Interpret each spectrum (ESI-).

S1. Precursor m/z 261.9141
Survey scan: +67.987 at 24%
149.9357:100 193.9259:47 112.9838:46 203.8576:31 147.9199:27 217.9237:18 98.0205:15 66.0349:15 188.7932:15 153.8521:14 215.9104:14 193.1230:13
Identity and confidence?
Likely inorganic or metal-containing ion. Observed at 7.8 min. CE 21.5.

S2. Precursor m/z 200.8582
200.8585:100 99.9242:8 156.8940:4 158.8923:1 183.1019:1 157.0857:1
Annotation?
Likely inorganic or metal-containing ion. Observed at 7.8 min. CE 21.5.

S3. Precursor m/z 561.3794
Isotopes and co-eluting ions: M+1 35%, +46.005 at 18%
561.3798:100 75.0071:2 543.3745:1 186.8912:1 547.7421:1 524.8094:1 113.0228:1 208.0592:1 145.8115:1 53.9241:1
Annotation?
Best ion formula, uncertain: C33H53O7-. Observed at 7.8 min. CE 21.5.

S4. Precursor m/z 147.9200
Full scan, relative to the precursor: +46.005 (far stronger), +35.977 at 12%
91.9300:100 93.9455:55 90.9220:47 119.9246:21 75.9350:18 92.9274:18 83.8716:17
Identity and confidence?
Likely inorganic or metal-containing ion. Observed at 7.8 min. CE 21.5.

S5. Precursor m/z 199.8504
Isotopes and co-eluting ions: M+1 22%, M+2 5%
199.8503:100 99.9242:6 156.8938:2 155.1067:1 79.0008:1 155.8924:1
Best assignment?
Likely inorganic or metal-containing ion. Observed at 7.9 min. CE 21.5.

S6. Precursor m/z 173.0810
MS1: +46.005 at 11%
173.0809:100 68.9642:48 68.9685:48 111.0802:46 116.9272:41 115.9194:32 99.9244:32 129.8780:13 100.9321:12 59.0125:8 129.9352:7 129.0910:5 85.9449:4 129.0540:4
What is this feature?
Likely inorganic or metal-containing ion. This scan alone may not settle the call. Observed at 7.9 min. CE 21.5.

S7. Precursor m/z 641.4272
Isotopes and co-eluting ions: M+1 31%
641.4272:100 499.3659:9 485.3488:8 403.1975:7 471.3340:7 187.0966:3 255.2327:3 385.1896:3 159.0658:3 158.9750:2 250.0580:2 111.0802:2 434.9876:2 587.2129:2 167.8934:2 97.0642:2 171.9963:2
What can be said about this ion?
Best ion formula, uncertain: C35H61O10-. Observed at 7.9 min. CE 21.5.
Peaks: 641.4272: C35H61O10- precursor; 485.3488: C27H49O7-; 471.3340: C26H47O7-; 403.1975: C19H31O9-; 255.2327: C16H31O2-; 187.0966: C9H15O4-; 159.0658: C7H11O4-

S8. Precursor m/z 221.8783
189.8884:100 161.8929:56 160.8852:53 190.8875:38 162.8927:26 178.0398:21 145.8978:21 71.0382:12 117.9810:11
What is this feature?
Likely inorganic or metal-containing ion. Observed at 7.9 min. CE 21.5.

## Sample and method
Source: Solanum lycopersicum
Instrument: Thermo Q Exactive Plus Orbitrap
Preparation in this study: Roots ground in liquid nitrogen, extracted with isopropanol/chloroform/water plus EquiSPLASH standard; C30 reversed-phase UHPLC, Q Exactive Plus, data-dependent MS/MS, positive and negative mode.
Sample metadata: treatment: hypoxia (48 h waterlogging); material: roots; method: C30 reversed phase, negative mode; strain: Moneymaker; extract: isopropanol/chloroform/methanol lipid extraction
Title: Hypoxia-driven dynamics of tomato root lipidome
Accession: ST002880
